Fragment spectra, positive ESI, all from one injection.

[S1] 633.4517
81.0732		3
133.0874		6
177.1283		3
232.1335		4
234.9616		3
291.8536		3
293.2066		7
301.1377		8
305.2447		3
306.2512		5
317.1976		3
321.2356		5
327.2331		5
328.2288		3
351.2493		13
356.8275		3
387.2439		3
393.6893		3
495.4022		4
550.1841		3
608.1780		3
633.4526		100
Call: Tentative composition C34H66O8P+. This ion alone may not settle the call. Confidence 0.52. RT = 8.0 min.
Annotated peaks: m/z 633.4526 precursor; m/z 351.2493 C21H35O4+; m/z 305.2447 C20H33O2+; m/z 177.1283 C12H17O+

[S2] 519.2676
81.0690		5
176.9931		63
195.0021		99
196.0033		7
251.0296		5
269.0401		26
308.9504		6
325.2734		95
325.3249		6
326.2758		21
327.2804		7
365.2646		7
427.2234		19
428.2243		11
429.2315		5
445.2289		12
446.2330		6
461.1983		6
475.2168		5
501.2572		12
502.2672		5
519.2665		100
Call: Ion C23H45NaO9P+, likely [M+Na]+ of C23H45O9P; structure open. Confidence 0.95. RT = 6.5 min.
Annotated peaks: m/z 519.2665 precursor; m/z 501.2572 C23H43NaO8P+ (H2O lost); m/z 445.2289 C20H39NaO7P+ (C3H6O2 lost); m/z 195.0021 C3H9NaO6P+

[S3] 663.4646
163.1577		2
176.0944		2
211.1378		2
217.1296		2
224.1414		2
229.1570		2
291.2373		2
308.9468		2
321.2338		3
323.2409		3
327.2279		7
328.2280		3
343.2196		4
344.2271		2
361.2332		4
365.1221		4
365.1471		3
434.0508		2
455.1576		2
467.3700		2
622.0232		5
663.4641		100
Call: Tentative composition C33H68NaO11+. This ion alone may not settle the call. RT = 7.6 min

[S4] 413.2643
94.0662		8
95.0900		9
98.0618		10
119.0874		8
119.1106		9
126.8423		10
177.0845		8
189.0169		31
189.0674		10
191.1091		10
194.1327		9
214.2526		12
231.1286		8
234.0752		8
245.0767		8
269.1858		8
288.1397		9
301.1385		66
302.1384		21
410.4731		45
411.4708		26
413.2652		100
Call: Ion formula C24H38NaO4+; adduct and structure open. This scan alone may not settle the call. RT = 9.4 min

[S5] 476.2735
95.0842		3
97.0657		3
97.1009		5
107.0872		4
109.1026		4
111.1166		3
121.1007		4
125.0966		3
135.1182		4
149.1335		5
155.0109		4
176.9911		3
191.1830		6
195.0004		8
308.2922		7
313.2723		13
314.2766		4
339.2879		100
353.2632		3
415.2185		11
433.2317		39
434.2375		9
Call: Tentative composition C21H44NNaO7P+. Confidence 0.70. RT = 6.5 min.
Annotated peaks: m/z 433.2317 C19H39NaO7P+ (C2H5N lost); m/z 415.2185 C19H37NaO6P+ (C2H7NO lost); m/z 339.2879 C19H40NaO3+; m/z 313.2723 C19H37O3+; m/z 149.1335 C11H17+; m/z 109.1026 C8H13+; m/z 107.0872 C8H11+; m/z 97.1009 C7H13+

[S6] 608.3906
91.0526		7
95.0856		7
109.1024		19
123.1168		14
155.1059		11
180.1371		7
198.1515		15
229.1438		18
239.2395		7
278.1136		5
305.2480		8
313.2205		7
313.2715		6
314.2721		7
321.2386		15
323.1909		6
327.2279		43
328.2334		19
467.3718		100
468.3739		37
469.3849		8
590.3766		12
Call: Likely the lipid PE 25:1;O (C30H58NO9P, [M+H]+). Confidence 0.81. RT = 7.5 min.
Annotated peaks: m/z 590.3766 C30H57NO8P+ (H2O lost); m/z 467.3718 C28H51O5+; m/z 327.2279 C15H36O5P+; m/z 314.2721 C18H36NO3+; m/z 313.2715 C19H37O3+; m/z 305.2480 C20H33O2+; m/z 278.1136 C11H21NO5P+; m/z 239.2395 C16H31O+; m/z 229.1438 C12H21O4+; m/z 180.1371 C11H18NO+; m/z 155.1059 C9H15O2+; m/z 123.1168 C9H15+; m/z 109.1024 C8H13+; m/z 95.0856 C7H11+; m/z 91.0526 C7H7+

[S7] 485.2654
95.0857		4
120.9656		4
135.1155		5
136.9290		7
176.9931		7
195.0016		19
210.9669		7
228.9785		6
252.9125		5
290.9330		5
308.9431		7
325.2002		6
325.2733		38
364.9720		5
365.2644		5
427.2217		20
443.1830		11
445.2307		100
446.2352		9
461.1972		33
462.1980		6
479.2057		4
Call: Tentative composition C23H43NaO7P+. This ion alone may not settle the call. Confidence 0.55. RT = 6.4 min.
Annotated peaks: m/z 95.0857 C7H11+

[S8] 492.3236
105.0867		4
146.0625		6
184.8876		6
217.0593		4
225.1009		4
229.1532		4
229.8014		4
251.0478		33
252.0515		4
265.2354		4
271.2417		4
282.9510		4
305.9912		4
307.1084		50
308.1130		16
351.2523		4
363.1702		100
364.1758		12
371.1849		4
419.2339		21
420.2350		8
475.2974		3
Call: [M+NH4]+ of C28H43O4P; best candidate, uncertain: bis(2,4-ditert-butylphenyl) hydrogen phosphate, CC(C)(C)c1ccc(OP(=O)(O)Oc2ccc(C(C)(C)C)cc2C(C)(C)C)c(C(C)(C)C)c1. Likely class: Organic phosphoric acids and derivatives. Confidence 0.60. RT = 8.2 min.
Possible structures for C28H43O4P [M+NH4]+ (probability): bis(2,4-ditert-butylphenyl) hydrogen phosphate, CC(C)(C)c1ccc(OP(=O)(O)Oc2ccc(C(C)(C)C)cc2C(C)(C)C)c(C(C)(C)C)c1: 0.60; bis(2,6-ditert-butylphenyl) hydrogen phosphate, CC(C)(C)c1cccc(C(C)(C)C)c1OP(=O)(O)Oc1c(C(C)(C)C)cccc1C(C)(C)C: 0.04; bis(3,5-ditert-butylphenyl) hydrogen phosphate, CC(C)(C)c1cc(OP(=O)(O)Oc2cc(C(C)(C)C)cc(C(C)(C)C)c2)cc(C(C)(C)C)c1: 0.03; not listed: 0.33
Annotated peaks: m/z 419.2339 C24H36O4P+ (C4H11N lost); m/z 363.1702 C20H28O4P+; m/z 307.1084 C16H20O4P+

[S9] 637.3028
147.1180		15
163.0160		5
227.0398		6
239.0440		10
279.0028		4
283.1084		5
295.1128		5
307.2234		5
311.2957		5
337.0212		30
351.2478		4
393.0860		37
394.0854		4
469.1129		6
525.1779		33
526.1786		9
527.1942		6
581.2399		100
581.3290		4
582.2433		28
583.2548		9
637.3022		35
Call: Tentative composition C33H51O8P2+. Confidence 0.58. RT = 8.4 min.
Possible structures for C33H50O8P2 [M+H]+ (probability): CC(C)(C)c1ccc(OP2(=O)OCC3(CO2)COP(=O)(Oc2ccc(C(C)(C)C)cc2C(C)(C)C)OC3)c(C(C)(C)C)c1: 0.47; not listed: 0.53
Annotated peaks: m/z 637.3022 precursor; m/z 583.2548 C29H45O8P2+ (C4H6 lost); m/z 581.2399 C29H43O8P2+ (C4H8 lost); m/z 527.1942 C25H37O8P2+; m/z 525.1779 C25H35O8P2+; m/z 469.1129 C21H27O8P2+; m/z 393.0860 C15H23O8P2+; m/z 311.2957 C20H39O2+; m/z 307.2234 C19H31O3+; m/z 283.1084 C14H20O4P+; m/z 239.0440 C4H17O7P2+; m/z 163.0160 C5H8O4P+; m/z 147.1180 C11H15+

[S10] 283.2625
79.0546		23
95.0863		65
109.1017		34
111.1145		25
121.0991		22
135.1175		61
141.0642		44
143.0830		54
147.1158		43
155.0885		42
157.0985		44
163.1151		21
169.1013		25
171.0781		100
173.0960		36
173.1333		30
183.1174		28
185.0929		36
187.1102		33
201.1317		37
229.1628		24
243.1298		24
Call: Tentative composition C18H35O2+. Much of the strong signal is not assigned to this ion. RT = 8.0 min

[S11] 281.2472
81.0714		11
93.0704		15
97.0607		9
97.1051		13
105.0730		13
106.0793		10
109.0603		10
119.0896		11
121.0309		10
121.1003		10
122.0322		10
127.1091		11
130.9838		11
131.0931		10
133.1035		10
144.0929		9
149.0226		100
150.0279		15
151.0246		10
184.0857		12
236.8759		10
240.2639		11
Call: Tentative composition C18H33O2+. This scan alone may not settle the call. Much of the strong signal is not assigned to this ion. RT = 7.5 min

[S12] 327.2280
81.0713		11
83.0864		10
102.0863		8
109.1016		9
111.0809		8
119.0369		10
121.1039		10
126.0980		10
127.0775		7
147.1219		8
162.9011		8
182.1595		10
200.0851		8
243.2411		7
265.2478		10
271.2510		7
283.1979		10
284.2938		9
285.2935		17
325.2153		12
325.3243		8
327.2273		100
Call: Ion formula C20H32NaO2+; adduct and structure open. This ion alone may not settle the call. RT = 9.5 min

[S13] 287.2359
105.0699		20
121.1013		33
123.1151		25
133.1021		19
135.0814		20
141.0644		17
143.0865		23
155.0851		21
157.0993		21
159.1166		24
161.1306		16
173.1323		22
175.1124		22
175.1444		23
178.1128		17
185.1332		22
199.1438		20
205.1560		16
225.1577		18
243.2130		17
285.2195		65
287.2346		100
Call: Tentative composition C20H31O+. Confidence 0.87. RT = 8.2 min.
Possible structures for C20H30O [M+H]+ (probability): Abietal, CC(C)C1=CC2=CCC3C(C)(C=O)CCCC3(C)C2CC1: 0.06; CC1=CCCC(C)=CC2C(CC(=O)C(C)=CCC1)C2(C)C: 0.04; not listed: 0.90
Annotated peaks: m/z 287.2346 precursor; m/z 243.2130 C18H27+ (C2H4O lost); m/z 185.1332 C14H17+; m/z 175.1124 C12H15O+; m/z 173.1323 C13H17+; m/z 159.1166 C12H15+; m/z 155.0851 C12H11+; m/z 143.0865 C11H11+; m/z 135.0814 C9H11O+; m/z 133.1021 C10H13+; m/z 123.1151 C9H15+; m/z 121.1013 C9H13+; m/z 105.0699 C8H9+

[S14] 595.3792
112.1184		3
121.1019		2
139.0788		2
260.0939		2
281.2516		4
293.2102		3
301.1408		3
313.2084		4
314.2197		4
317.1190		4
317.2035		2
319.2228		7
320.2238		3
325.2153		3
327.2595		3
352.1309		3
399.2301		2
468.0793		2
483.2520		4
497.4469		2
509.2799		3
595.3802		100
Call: Tentative composition C31H56NaO9+. This ion alone may not settle the call. RT = 7.2 min

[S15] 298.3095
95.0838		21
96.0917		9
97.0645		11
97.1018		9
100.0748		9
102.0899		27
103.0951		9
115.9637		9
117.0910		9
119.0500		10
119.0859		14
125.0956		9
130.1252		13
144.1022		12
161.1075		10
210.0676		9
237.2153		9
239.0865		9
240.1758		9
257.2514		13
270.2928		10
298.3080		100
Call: Tentative composition C19H40NO+. RT = 9.0 min

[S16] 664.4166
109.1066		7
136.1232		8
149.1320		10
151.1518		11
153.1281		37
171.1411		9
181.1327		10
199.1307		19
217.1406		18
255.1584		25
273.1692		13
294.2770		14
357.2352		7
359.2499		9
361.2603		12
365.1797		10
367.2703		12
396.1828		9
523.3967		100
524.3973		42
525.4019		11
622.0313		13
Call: Tentative composition C33H63NO10P+. This scan alone may not settle the call. Confidence 0.74. RT = 7.3 min.
Annotated peaks: m/z 523.3967 C31H55O6+; m/z 367.2703 C18H39O7+; m/z 361.2603 C19H37O6+; m/z 294.2770 C19H36NO+; m/z 273.1692 C14H25O5+; m/z 255.1584 C14H23O4+; m/z 199.1307 C11H19O3+; m/z 153.1281 C10H17O+; m/z 149.1320 C11H17+

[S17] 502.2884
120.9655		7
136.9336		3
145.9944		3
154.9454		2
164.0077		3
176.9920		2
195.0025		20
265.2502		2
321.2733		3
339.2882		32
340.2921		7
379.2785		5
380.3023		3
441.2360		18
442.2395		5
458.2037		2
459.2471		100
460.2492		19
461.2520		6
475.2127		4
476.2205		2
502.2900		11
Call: Ion C23H46NNaO7P+, likely [M+Na]+ of C23H46NO7P; structure open. This scan alone may not settle the call. Confidence 0.93. RT = 6.6 min.
Annotated peaks: m/z 502.2900 precursor; m/z 459.2471 C21H41NaO7P+ (C2H5N lost); m/z 441.2360 C21H39NaO6P+ (C2H7NO lost); m/z 195.0025 C3H9NaO6P+

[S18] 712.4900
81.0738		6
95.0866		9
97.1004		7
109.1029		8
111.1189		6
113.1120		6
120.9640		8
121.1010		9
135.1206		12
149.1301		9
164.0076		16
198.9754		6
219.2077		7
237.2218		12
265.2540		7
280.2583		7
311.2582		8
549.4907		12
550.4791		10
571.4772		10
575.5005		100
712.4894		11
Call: Ion C37H72NNaO8P+, likely [M+Na]+ of C37H72NO8P; structure open. Likely class: Glycerophospholipids. Confidence 0.85. RT = 8.5 min.
Annotated peaks: m/z 712.4894 precursor; m/z 575.5005 C35H68NaO4+; m/z 571.4772 C32H69NaO4P+; m/z 280.2583 C16H35NNaO+; m/z 265.2540 C18H33O+; m/z 198.9754 C5H5NaO5P+; m/z 164.0076 C2H8NNaO4P+; m/z 121.1010 C9H13+; m/z 109.1029 C8H13+; m/z 97.1004 C7H13+; m/z 95.0866 C7H11+

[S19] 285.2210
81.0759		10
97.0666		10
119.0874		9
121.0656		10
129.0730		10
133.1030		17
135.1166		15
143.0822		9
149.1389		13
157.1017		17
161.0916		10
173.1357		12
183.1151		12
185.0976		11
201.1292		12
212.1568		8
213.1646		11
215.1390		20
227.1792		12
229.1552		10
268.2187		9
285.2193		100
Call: Tentative composition C20H29O+. RT = 7.9 min

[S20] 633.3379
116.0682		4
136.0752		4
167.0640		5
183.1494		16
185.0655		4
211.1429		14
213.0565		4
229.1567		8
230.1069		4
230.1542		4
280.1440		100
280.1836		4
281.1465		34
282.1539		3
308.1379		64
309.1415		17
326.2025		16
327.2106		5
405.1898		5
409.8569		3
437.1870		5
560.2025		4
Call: Tentative composition C27H49N6O11+. This spectrum alone may not be enough to confirm it. Confidence 0.56. RT = 6.2 min.
Annotated peaks: m/z 437.1870 C16H29N4O10+; m/z 326.2025 C11H28N5O6+; m/z 280.1440 C17H18N3O+; m/z 230.1542 C15H20NO+; m/z 183.1494 C10H19N2O+; m/z 136.0752 C8H10NO+

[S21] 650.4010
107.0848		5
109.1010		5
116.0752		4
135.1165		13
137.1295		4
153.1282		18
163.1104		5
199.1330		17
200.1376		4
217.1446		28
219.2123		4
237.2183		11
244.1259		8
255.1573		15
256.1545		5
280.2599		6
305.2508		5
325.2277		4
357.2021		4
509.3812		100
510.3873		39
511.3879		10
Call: Tentative composition C32H61NO10P+. RT = 7.0 min.
Annotated peaks: m/z 509.3812 C30H53O6+; m/z 305.2508 C20H33O2+; m/z 256.1545 C13H22NO4+; m/z 255.1573 C14H23O4+; m/z 217.1446 C11H21O4+; m/z 199.1330 C11H19O3+; m/z 163.1104 C11H15O+; m/z 153.1282 C10H17O+; m/z 135.1165 C10H15+; m/z 109.1010 C8H13+; m/z 107.0848 C8H11+

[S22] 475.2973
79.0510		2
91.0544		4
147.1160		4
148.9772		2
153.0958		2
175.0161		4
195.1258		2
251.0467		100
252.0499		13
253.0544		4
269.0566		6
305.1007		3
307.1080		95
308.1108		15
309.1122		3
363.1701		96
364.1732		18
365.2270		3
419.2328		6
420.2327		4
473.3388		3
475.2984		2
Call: Ion C28H44O4P+, likely [M+H]+ of C28H43O4P; structure open. Confidence 0.88. RT = 8.1 min.
Possible structures for C28H43O4P [M+H]+ (probability): bis(2,4-ditert-butylphenyl) hydrogen phosphate, CC(C)(C)c1ccc(OP(=O)(O)Oc2ccc(C(C)(C)C)cc2C(C)(C)C)c(C(C)(C)C)c1: 0.30; bis(2,6-ditert-butylphenyl) hydrogen phosphate, CC(C)(C)c1cccc(C(C)(C)C)c1OP(=O)(O)Oc1c(C(C)(C)C)cccc1C(C)(C)C: 0.07; CC(C)(C)CC(C)(C)c1ccc(OP(=O)(O)Oc2ccc(C(C)(C)CC(C)(C)C)cc2)cc1: 0.04; bis(3,5-ditert-butylphenyl) hydrogen phosphate, CC(C)(C)c1cc(OP(=O)(O)Oc2cc(C(C)(C)C)cc(C(C)(C)C)c2)cc(C(C)(C)C)c1: 0.03; not listed: 0.56
Annotated peaks: m/z 475.2984 precursor; m/z 419.2328 C24H36O4P+ (C4H8 lost); m/z 363.1701 C20H28O4P+; m/z 307.1080 C16H20O4P+

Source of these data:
Source given for the study: environmental samples
Mass spectrometer: maXis
Preparation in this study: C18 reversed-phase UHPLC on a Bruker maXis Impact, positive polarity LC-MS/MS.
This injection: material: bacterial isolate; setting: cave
Title: Cave Bacteria Metabolic Profiling
Repository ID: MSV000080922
